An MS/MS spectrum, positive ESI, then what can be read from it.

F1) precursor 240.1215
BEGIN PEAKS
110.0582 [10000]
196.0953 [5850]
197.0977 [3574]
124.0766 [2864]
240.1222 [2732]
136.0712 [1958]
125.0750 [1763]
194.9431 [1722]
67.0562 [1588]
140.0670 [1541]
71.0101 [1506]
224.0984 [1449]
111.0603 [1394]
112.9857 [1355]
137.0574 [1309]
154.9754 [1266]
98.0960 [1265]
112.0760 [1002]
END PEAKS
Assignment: By mass alone: 124.0766 C7H10NO+, 98.0960 C6H12N+. Retention 0.4 min.

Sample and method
Source: Antarctic bacteria
Mass spectrometer: Agilent QTOF
Medium: M2
Treatment: sodium nitroprusside (SNP)
Title: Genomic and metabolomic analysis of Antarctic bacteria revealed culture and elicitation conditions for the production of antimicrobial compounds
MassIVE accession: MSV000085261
